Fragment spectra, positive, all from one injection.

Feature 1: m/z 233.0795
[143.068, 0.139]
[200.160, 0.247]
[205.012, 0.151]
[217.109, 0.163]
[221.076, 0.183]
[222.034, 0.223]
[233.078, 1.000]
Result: Ion formula C11H14NaO4+; adduct and structure open. This ion alone may not settle the call. Observed at 3.4 min.

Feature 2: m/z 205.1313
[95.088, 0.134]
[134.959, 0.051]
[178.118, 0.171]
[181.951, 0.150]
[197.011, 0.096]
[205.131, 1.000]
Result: Tentative composition C10H18N2NaO+. This scan alone may not settle the call. Observed at 3.4 min.

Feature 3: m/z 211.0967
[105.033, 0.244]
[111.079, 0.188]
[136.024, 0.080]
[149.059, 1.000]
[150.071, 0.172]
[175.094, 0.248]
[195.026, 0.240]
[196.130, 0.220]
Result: [M+H]+ of C11H14O4; best candidate, uncertain: 2-(2-Hydroxyethoxy)ethyl benzoate, O=C(OCCOCCO)c1ccccc1. (p = 0.60). Observed at 3.4 min.
Structure candidates for C11H14O4 [M+H]+, most likely first: 0.60 2-(2-Hydroxyethoxy)ethyl benzoate, O=C(OCCOCCO)c1ccccc1; 0.40 none of these
Fragment ions: 149.059 = C9H9O2+ loss of C2H6O2; 111.079 = C7H11O+ loss of C4H4O3; 105.033 = C7H5O+ loss of C4H10O3

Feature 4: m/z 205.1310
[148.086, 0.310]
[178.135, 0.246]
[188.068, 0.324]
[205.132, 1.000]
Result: Tentative composition C10H18N2NaO+. This scan alone may not settle the call. Observed at 3.4 min.

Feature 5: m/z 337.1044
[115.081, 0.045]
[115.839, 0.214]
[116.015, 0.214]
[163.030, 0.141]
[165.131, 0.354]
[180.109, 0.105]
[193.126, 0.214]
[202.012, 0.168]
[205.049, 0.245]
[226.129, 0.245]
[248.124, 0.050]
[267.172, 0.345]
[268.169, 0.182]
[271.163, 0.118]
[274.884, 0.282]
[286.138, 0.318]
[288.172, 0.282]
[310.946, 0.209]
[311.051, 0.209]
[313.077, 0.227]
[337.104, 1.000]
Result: Tentative composition C18H18NaO5+. This ion alone may not settle the call. Some main peaks are unassigned, so the spectrum may be mixed. Observed at 3.4 min.

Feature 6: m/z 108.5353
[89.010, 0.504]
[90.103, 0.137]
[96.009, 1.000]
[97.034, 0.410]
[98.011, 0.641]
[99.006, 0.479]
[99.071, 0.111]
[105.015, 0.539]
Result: No annotation. Observed at 3.5 min.

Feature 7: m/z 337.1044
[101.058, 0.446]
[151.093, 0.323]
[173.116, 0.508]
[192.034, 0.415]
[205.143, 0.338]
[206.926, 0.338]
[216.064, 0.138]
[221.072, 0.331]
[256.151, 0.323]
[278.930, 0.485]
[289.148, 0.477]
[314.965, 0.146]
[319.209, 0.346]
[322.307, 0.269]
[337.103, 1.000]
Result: Tentative composition C18H18NaO5+. This ion alone may not settle the call. Some main peaks are unassigned, so the spectrum may be mixed. Observed at 3.5 min.

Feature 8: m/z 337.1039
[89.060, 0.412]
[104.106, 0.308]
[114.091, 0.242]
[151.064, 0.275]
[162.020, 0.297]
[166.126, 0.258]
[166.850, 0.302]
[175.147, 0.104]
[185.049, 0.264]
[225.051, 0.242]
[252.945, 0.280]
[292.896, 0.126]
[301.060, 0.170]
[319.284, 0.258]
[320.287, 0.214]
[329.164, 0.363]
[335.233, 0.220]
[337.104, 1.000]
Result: Tentative composition C18H18NaO5+. This ion alone may not settle the call. Some main peaks are unassigned, so the spectrum may be mixed. Observed at 3.6 min.

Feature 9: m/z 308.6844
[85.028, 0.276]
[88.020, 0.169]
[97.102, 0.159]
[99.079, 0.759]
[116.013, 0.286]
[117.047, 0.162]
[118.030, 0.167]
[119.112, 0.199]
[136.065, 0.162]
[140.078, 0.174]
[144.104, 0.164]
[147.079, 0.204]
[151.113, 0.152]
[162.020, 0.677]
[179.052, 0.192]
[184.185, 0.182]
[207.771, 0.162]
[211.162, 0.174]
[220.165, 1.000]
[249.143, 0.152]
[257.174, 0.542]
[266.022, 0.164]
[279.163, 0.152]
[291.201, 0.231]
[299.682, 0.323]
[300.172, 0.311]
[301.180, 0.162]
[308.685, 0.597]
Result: By mass alone: 97.102 C7H13+, 85.028 C4H5O2+. Observed at 3.7 min.

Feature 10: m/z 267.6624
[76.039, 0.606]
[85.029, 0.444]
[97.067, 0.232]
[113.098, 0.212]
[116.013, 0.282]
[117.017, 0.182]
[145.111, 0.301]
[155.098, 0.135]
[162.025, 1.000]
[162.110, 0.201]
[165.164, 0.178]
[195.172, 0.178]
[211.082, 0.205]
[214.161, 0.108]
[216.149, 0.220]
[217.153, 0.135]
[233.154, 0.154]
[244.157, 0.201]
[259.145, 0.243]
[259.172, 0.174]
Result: No confident match or formula. Observed at 3.8 min.

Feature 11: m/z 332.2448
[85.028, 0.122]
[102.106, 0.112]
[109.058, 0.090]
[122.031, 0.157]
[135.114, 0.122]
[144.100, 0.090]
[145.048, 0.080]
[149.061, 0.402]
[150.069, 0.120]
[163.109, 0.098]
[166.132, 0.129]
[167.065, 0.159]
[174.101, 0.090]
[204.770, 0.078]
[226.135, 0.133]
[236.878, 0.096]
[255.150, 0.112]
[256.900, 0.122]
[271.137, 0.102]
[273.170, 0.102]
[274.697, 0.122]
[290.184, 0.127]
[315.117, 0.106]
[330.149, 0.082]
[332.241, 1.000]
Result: Precursor loses C3H9N to 273.170. By mass alone: 85.028 C4H5O2+. Observed at 3.8 min.

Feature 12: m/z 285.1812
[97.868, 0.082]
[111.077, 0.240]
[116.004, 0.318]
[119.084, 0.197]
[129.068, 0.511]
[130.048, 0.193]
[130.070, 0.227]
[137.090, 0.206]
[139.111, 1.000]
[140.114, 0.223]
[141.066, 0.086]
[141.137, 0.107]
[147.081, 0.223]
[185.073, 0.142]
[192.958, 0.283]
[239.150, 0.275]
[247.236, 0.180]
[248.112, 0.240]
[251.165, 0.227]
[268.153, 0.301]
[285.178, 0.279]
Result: Ion formula C14H25N2O4+; adduct and structure open. This scan alone may not settle the call. Observed at 3.8 min.

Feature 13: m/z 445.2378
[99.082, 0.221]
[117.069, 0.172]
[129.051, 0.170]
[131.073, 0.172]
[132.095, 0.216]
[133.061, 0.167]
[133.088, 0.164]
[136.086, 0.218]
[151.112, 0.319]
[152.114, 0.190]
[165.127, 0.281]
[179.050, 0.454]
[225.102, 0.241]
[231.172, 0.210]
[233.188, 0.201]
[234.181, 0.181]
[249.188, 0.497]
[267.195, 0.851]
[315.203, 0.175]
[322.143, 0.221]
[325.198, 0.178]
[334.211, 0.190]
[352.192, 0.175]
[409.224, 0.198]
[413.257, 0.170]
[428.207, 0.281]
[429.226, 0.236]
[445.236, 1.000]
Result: C21H37N2O6S+; most likely C21H36N2O6S as [M+H]+. No structure assigned. This scan alone may not settle the call. (p = 0.73). Observed at 4.0 min.
Fragment ions: 445.236 = precursor; 428.207 = C21H34NO6S+ loss of NH3; 352.192 = C19H30NO3S+ loss of C2H7NO3; 325.198 = C18H29O5+ loss of C3H8N2OS; 267.195 = C16H27O3+ loss of C5H10N2O3S; 249.188 = C13H29O2S+ loss of C8H8N2O4; 233.188 = C11H25N2O3+; 225.102 = C14H13N2O+; 165.127 = C11H17O+; 151.112 = C10H15O+; 133.061 = C4H9N2O3+; 117.069 = C9H9+

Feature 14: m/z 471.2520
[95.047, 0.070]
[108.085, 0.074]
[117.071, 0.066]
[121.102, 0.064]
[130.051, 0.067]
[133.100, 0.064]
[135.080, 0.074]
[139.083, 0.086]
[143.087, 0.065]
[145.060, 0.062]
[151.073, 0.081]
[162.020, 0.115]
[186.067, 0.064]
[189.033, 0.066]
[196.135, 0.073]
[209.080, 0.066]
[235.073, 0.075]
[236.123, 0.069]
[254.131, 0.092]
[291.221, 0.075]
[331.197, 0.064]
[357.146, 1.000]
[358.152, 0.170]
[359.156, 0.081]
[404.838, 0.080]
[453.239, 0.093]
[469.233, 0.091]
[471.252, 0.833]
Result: By mass alone: 145.060 C5H9N2O3+, 121.102 C9H13+, 117.071 C9H9+. Observed at 4.1 min.

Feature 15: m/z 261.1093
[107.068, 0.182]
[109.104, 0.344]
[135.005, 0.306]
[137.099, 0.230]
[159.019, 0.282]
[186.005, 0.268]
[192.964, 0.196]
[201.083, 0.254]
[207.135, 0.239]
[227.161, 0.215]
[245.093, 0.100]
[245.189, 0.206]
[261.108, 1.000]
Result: Tentative composition C13H18NaO4+. This scan alone may not settle the call. Some main peaks are unassigned, so the spectrum may be mixed. Observed at 4.1 min.

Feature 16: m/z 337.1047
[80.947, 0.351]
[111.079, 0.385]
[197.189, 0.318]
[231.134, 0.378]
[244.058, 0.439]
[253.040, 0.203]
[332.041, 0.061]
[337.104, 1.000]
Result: Tentative composition C18H18NaO5+. This ion alone may not settle the call. Observed at 4.1 min.

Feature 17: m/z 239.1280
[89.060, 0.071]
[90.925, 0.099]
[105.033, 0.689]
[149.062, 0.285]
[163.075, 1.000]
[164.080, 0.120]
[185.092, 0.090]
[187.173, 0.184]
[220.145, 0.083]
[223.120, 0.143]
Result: C13H19O4+; most likely C13H18O4 as [M+H]+. No structure assigned. This scan alone may not settle the call. (p = 0.93). Observed at 4.2 min.
Structure candidates for C13H18O4 [M+H]+, most likely first: 0.30 1-(2-hydroxypropoxy)propan-2-yl benzoate, CC(O)COCC(C)OC(=O)c1ccccc1; 0.11 3-(3-hydroxypropoxy)propyl benzoate, O=C(OCCCOCCCO)c1ccccc1; 0.05 2-(2-hydroxypropoxy)propyl benzoate, CC(O)COC(C)COC(=O)c1ccccc1; 0.05 1-(1-hydroxypropan-2-yloxy)propan-2-yl benzoate, CC(CO)OCC(C)OC(=O)c1ccccc1; 0.03 2-(1-hydroxypropan-2-yloxy)propyl benzoate, CC(CO)OC(C)COC(=O)c1ccccc1; 0.46 none of these
Fragment ions: 163.075 = C10H11O2+ loss of C3H8O2; 105.033 = C7H5O+ loss of C6H14O3; 89.060 = C4H9O2+ loss of C9H10O2

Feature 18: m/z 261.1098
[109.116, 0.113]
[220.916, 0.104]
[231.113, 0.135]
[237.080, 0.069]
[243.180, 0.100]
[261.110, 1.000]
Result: Tentative composition C13H18NaO4+. This scan alone may not settle the call. Observed at 4.2 min.

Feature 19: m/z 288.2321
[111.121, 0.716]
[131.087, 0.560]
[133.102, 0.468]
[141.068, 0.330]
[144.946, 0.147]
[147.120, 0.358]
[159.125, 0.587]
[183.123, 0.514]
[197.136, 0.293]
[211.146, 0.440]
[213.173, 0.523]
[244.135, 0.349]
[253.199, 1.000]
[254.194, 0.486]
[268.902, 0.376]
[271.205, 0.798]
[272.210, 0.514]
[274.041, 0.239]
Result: Tentative composition C19H30NO+. Some main peaks are unassigned, so the spectrum may be mixed. Observed at 4.2 min.

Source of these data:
Sample origin: Homo sapiens
Instrument: maXis
Sample metadata: time: week 0.5; clinical group: healthy; method: C18 positive ESI, maXis Q-TOF; treatment: personal products before study; material: skin swab, Armpit
Study: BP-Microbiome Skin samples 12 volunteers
